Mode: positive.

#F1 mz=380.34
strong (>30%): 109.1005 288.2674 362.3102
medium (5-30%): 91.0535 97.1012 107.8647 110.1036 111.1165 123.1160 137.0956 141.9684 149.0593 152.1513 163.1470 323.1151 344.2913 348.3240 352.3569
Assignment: Low-mass fragments fit 163.1470 C12H19+, 137.0956 C9H13O+, 123.1160 C9H15+, 111.1165 C8H15+, 109.1005 C8H13+, 97.1012 C7H13+, 91.0535 C7H7+. Possible markers: 91.0535 (benzyl or tropylium). No formula scored well. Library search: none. RT 1022 s.

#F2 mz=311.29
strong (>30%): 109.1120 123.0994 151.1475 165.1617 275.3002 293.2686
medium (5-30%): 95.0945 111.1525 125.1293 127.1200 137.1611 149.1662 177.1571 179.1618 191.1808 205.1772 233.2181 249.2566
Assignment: No formula scored well. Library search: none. RT 1047 s.

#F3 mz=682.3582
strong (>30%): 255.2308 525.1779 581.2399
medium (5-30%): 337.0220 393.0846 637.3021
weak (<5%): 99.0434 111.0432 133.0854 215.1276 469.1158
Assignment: No formula scored well. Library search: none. RT 1056 s.

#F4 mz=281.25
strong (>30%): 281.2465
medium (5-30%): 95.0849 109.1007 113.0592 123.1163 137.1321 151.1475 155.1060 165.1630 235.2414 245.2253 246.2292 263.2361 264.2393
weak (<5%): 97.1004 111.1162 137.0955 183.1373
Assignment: No formula scored well. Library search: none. RT 1057 s.

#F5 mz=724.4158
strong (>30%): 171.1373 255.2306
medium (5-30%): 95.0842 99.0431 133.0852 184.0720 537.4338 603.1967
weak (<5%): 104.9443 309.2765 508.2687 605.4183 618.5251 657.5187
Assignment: Low-mass fragments fit 171.1373 C10H19O2+, 133.0852 C6H13O3+. Possible markers: 133.0852 (polyethylene glycol unit). No formula scored well. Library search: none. RT 1063 s.

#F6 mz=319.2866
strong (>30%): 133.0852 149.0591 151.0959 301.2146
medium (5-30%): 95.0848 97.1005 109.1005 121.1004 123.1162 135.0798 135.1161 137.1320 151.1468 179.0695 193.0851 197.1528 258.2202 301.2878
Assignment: Low-mass fragments fit 109.1005 C8H13+, 97.1005 C7H13+, 95.0848 C7H11+. No formula scored well. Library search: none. RT 1066 s.

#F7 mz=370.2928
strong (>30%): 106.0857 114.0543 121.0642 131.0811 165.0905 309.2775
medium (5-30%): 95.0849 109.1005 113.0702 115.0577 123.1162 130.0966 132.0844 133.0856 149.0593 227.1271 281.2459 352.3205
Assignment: Low-mass fragments fit 133.0856 C6H13O3+, 131.0811 C5H11N2O2+, 130.0966 C5H12N3O+, 123.1162 C9H15+, 121.0642 C8H9O+, 114.0543 C5H8NO2+, 113.0702 C5H9N2O+, 109.1005 C8H13+, 106.0857 C4H12NO2+, 95.0849 C7H11+. No formula scored well. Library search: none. RT 1077 s.

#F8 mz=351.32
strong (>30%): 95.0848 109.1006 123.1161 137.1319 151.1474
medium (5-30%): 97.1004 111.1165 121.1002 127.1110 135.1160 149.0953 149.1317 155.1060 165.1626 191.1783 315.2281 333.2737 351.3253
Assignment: Low-mass fragments fit 151.1474 C11H19+, 149.1317 C11H17+, 149.0953 C10H13O+, 137.1319 C10H17+, 135.1160 C10H15+, 127.1110 C8H15O+, 123.1161 C9H15+, 121.1002 C9H13+, 111.1165 C8H15+, 109.1006 C8H13+, 97.1004 C7H13+, 95.0848 C7H11+. No formula scored well. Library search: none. RT 1079 s.

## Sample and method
Organism: Homo sapiens
Instrument: LTQ Orbitrap Velos
Preparation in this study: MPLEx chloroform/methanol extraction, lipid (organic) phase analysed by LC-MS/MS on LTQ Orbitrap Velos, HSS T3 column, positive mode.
Time: 0 h
Method: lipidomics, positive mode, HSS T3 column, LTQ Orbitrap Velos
Extract: MPLEx chloroform phase (lipids)
Material: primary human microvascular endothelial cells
Treatment: mock infection
Project: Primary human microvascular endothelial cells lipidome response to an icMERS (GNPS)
Keywords: omics, lipidomics, MERS-CoV
